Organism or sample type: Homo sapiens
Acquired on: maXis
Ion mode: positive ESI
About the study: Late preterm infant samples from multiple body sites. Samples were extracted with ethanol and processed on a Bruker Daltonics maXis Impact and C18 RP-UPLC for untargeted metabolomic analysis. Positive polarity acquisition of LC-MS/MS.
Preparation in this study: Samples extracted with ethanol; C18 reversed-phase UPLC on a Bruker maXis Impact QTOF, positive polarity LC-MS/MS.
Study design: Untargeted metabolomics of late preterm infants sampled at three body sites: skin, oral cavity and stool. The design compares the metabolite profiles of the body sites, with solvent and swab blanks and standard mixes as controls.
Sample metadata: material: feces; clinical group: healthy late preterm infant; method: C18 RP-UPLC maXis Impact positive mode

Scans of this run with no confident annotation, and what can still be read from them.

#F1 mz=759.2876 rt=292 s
Big peaks (above 30% of base peak): m/z 583.256, 759.288 [C39H43N4O12+ precursor], 584.258, 297.123
Mid-size peaks (5-30%): m/z 741.277 [C39H41N4O11+ loss of H2O], 585.261, 298.128, 473.155
Small peaks (below 5%): m/z 299.137, 523.233, 625.268, 742.280
Result: Likely formula C39H42N4O12 ([M+H]+, ion C39H43N4O12+). This scan alone may not settle the call.

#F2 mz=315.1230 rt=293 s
Big peaks (above 30% of base peak): m/z 149.060 [C9H9O2+], 105.034 [C7H5O+]
Mid-size peaks (5-30%): m/z 209.059 [C14H9O2+], 150.063
Small peaks (below 5%): m/z 253.085 [C16H13O3+ loss of C2H6O2], 153.069 [C12H9+], 210.062, 181.064, 106.038
Result: Tentatively Diethylene glycol dibenzoate, O=C(OCCOCCOC(=O)c1ccccc1)c1ccccc1 (C18H18O5, [M+H]+).
Structure candidates for C18H18O5 [M+H]+, most likely first: 0.52 Diethylene glycol dibenzoate, O=C(OCCOCCOC(=O)c1ccccc1)c1ccccc1; 0.08 O=C(OCCOCCO)c1ccc(C(=O)c2ccccc2)cc1 (in silico); 0.40 none of these

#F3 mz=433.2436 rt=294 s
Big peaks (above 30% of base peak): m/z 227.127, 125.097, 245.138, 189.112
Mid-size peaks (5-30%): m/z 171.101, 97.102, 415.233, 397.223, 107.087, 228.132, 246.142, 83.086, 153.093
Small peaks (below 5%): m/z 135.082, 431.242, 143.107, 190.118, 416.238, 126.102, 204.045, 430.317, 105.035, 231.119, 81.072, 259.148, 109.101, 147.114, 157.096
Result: Reads as magnesium adduct ion (MgC18H39N3O5S+).

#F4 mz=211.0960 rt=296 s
Big peaks (above 30% of base peak): m/z 105.034 [C7H5O+ benzoyl], 149.059 [C9H9O2+ from *CCOC(=O)c1ccccc1]
Mid-size peaks (5-30%): m/z 77.039 [C6H5+ phenyl], 95.050 [C6H7O+]
Small peaks (below 5%): m/z 106.039, 150.063
Result: [M+H]+ of C11H14O4, probably 2-(2-Hydroxyethoxy)ethyl benzoate, O=C(OCCOCCO)c1ccccc1.
Structure candidates for C11H14O4 [M+H]+, most likely first: 0.75 2-(2-Hydroxyethoxy)ethyl benzoate, O=C(OCCOCCO)c1ccccc1; 0.25 none of these

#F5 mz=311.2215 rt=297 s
Big peaks (above 30% of base peak): m/z 149.060 [C9H9O2+], 105.034 [C7H5O+]
Mid-size peaks (5-30%): m/z 293.212 [C18H29O3+ loss of H2O], 145.101 [C11H13+], 139.113 [C9H15O+], 95.086 [C7H11+], 133.101 [C10H13+], 151.113 [C10H15O+], 235.087, 81.072 [C6H9+], 93.070 [C7H9+], 147.117 [C11H15+], 223.216, 105.070 [C8H9+], 215.021, 309.247, 125.061 [C7H9O2+]
Small peaks (below 5%): m/z 123.082 [C8H11O+], 91.055 [C7H7+], 107.086 [C8H11+], 109.104, 97.103 [C7H13+], 309.203, 121.064 [C8H9O+], 155.108, 163.109, 135.081, 195.136
Result: Likely formula C18H30O4 ([M+H]+, ion C18H31O4+).

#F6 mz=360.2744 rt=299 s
Big peaks (above 30% of base peak): m/z 85.029 [C4H5O2+], 360.275 [C19H38NO5+ precursor], 163.075 [C10H11O2+], 105.034 [C7H5O+]
Mid-size peaks (5-30%): m/z 144.102 [C7H14NO2+], 145.049 [C6H9O4+], 283.190 [C16H27O4+ loss of C3H11NO], 97.102 [C7H13+], 179.069, 95.088, 163.149 [C12H19+]
Small peaks (below 5%): m/z 135.044 [C8H7O2+], 313.229, 204.126, 81.069, 149.058, 181.159, 86.031, 164.077, 153.091, 145.105, 125.097, 106.039, 127.114, 129.085, 179.002, 301.201, 103.041
Result: Likely formula C19H37NO5 ([M+H]+, ion C19H38NO5+). This scan alone may not settle the call.

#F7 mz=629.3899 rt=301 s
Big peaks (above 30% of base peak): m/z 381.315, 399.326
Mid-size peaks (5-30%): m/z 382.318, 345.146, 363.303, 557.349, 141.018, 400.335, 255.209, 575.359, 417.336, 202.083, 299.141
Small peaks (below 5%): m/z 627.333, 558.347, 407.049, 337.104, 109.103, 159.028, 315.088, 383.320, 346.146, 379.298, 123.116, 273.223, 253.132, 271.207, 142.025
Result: Likely formula C33H56O11 ([M+H]+, ion C33H57O11+). Much of the strong signal is not assigned to this ion.

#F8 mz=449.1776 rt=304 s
Big peaks (above 30% of base peak): m/z 449.178 [C21H30NaO9+ precursor]
Mid-size peaks (5-30%): m/z 333.094 [C15H18NaO7+]
Small peaks (below 5%): m/z 446.247, 334.098, 233.078 [C11H14NaO4+], 447.238, 447.274, 227.129 [C12H19O4+], 241.143, 203.126, 259.157 [C13H23O5+], 245.137, 429.295, 139.111, 93.072 [C7H9+], 213.164, 125.097 [C8H13O+], 275.113, 107.087 [C8H11+], 109.102 [C8H13+], 189.111 [C9H17O4+], 163.075, 149.057 [C7H10NaO2+], 121.101, 328.213, 379.296, 133.101, 145.101
Result: Best ion formula, uncertain: C21H30NaO9+.

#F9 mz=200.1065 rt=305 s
Big peaks (above 30% of base peak): m/z 109.053, 200.106 [C13H14NO+ precursor]
Mid-size peaks (5-30%): m/z 106.065 [C7H8N+ loss of C6H6O], 108.045 [C6H6NO+ loss of C7H8], 107.073, 185.084
Small peaks (below 5%): m/z 110.057, 80.051, 167.073, 155.084, 81.036
Result: [M+H]+ of C13H13NO; a weak lead is 3-(4-methylanilino)phenol, Cc1ccc(Nc2cccc(O)c2)cc1 or something close to it. Likely class: Benzene and substituted derivatives.

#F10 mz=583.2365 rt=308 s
Big peaks (above 30% of base peak): m/z 583.238 [C28H39O13+ precursor], 523.216 [C26H35O11+ loss of C2H4O2], 463.193 [C24H31O9+]
Mid-size peaks (5-30%): m/z 297.125 [C22H17O+], 201.127 [C14H17O+], 403.172 [C22H27O7+], 524.218, 143.085 [C11H11+], 267.155, 299.138, 581.366, 343.155 [C20H23O5+], 287.138, 261.111 [C15H17O4+], 283.130, 285.121 [C10H21O9+], 464.200, 404.181, 337.106, 462.250, 180.101, 300.142
Small peaks (below 5%): m/z 202.130, 147.080 [C10H11O+], 581.283, 580.351, 261.151 [C16H21O3+], 183.117 [C14H15+]
Result: Best ion formula, uncertain: C28H39O13+. This scan alone may not settle the call.

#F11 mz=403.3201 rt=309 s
Big peaks (above 30% of base peak): m/z 385.310 [C26H41O2+ loss of H2O], 145.101 [C11H13+]
Mid-size peaks (5-30%): m/z 253.196, 227.180 [C17H23+], 213.162 [C16H21+], 386.312, 173.132 [C13H17+], 95.086 [C7H11+], 161.134 [C12H17+], 215.179 [C16H23+], 255.211 [C19H27+], 241.194 [C18H25+], 254.201, 299.136, 159.117 [C12H15+], 162.113, 367.301 [C26H39O+ loss of 2 H2O], 107.087 [C8H11+], 105.034 [C7H5O+], 187.147 [C14H19+], 149.060 [C9H9O2+], 121.102 [C9H13+], 149.132 [C11H17+], 185.134 [C14H17+], 133.101 [C10H13+], 197.132 [C15H17+], 135.116 [C10H15+], 349.289 [C26H37+ loss of 3 H2O]
Result: Best ion formula, uncertain: C26H43O3+. This scan alone may not settle the call.

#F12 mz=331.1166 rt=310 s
Big peaks (above 30% of base peak): m/z 149.059 [C9H9O2+], 165.054 [C9H9O3+], 121.028 [C7H5O2+]
Mid-size peaks (5-30%): m/z 105.034 [C7H5O+], 150.064, 166.058, 122.032
Small peaks (below 5%): m/z 85.029, 106.038
Result: Likely formula C18H18O6 ([M+H]+, ion C18H19O6+).
Structure candidates for C18H18O6 [M+H]+, most likely first: 0.16 O=C(OCCOCCOC(=O)c1ccc(O)cc1)c1ccccc1 (in silico); 0.03 O=C(OCCOCCOC(=O)c1ccccc1O)c1ccccc1 (in silico); 0.81 none of these

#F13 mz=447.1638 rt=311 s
Big peaks (above 30% of base peak): m/z 149.060 [C9H9O2+]
Mid-size peaks (5-30%): m/z 149.024 [C8H5O3+], 105.034 [C7H5O+], 327.140, 163.076 [C10H11O2+], 229.066 [C17H9O+], 150.063, 320.185, 445.256
Small peaks (below 5%): m/z 339.267, 193.086, 89.060, 147.116, 107.087, 227.130, 247.119, 121.030, 145.102, 193.054, 233.076, 233.116, 133.064, 204.099, 222.112, 167.035, 411.285, 125.096, 106.037
Result: Best ion formula, uncertain: C23H27O9+.
Structure candidates for C23H26O9 [M+H]+, most likely first: 0.15 O=C(OCCOCCOCCOCCOC(=O)c1ccccc1C(=O)O)c1ccccc1 (in silico); 0.85 none of these

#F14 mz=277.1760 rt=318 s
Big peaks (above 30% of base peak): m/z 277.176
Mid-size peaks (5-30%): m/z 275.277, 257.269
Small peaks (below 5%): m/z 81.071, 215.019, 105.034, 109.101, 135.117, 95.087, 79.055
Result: Best ion formula, uncertain: C15H26NaO3+. This scan alone may not settle the call.

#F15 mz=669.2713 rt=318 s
Big peaks (above 30% of base peak): m/z 669.270 [C30H46NaO15+ precursor], 609.250 [C28H42NaO13+ loss of C2H4O2]
Mid-size peaks (5-30%): m/z 549.229, 227.142, 337.103, 610.253, 489.208 [C24H34NaO9+], 353.098, 169.100, 429.188 [C22H30NaO7+], 550.232, 369.165 [C20H26NaO5+]
Small peaks (below 5%): m/z 611.254, 490.207, 354.100, 338.109, 534.289, 228.145, 209.131, 287.160 [C16H24NaO3+], 309.145 [C18H22NaO3+], 185.131, 129.069, 583.252, 143.085, 163.073 [C8H12NaO2+], 667.357, 105.069
Result: Best ion formula, uncertain: C30H46NaO15+. This scan alone may not settle the call.

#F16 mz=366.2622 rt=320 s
Big peaks (above 30% of base peak): m/z 85.029 [C4H5O2+], 366.262 [C21H36NO4+ precursor]
Mid-size peaks (5-30%): m/z 144.101 [C7H14NO2+], 121.101 [C9H13+], 95.085 [C7H11+], 145.101 [C11H13+], 93.070 [C7H9+], 161.130, 81.072, 105.035 [C7H5O+], 79.055 [C6H7+], 107.085 [C8H11+], 133.101 [C10H13+], 157.049 [C7H9O4+], 109.100, 135.079 [C9H11O+], 119.086 [C9H11+], 163.149 [C12H19+], 205.158 [C14H21O+], 135.117 [C10H15+], 214.986, 364.233, 197.012, 91.055 [C7H7+], 215.023, 131.084, 250.140
Small peaks (below 5%): m/z 149.059 [C9H9O2+]
Result: Tentatively the lipid CAR 14:3 (C21H35NO4, [M+H]+).

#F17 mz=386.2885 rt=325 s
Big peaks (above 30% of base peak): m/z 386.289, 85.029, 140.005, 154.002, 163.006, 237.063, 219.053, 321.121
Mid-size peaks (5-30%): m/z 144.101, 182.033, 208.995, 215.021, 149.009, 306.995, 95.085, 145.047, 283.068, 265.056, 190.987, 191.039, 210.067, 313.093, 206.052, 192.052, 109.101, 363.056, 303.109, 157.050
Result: Ion formula C21H40NO5+; adduct and structure open. This scan alone may not settle the call. Much of the strong signal is not assigned to this ion.

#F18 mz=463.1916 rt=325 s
Big peaks (above 30% of base peak): m/z 463.192 [C22H32NaO9+ precursor]
Mid-size peaks (5-30%): m/z 243.082, 341.155 [C15H26NaO7+], 347.109 [C16H20NaO7+]
Small peaks (below 5%): m/z 461.288, 149.059, 461.248, 149.097 [C10H13O+], 342.161, 348.108, 145.099, 299.144, 162.112, 201.043, 460.297, 343.163, 329.175, 193.100, 95.084, 460.336, 233.073, 461.329, 147.114, 151.036 [C6H8NaO3+], 159.118 [C12H15+], 180.100, 107.088, 133.099
Result: Best ion formula, uncertain: C22H32NaO9+. This scan alone may not settle the call.

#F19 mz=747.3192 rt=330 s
Big peaks (above 30% of base peak): m/z 299.137, 461.190
Mid-size peaks (5-30%): m/z 300.141, 462.191, 443.178
Small peaks (below 5%): m/z 241.130, 253.155 [C13H21N2O3+], 301.148, 313.177, 745.407, 463.192, 444.180, 744.296, 458.159
Result: Best ion formula, uncertain: C39H47N4O11+. This scan alone may not settle the call.
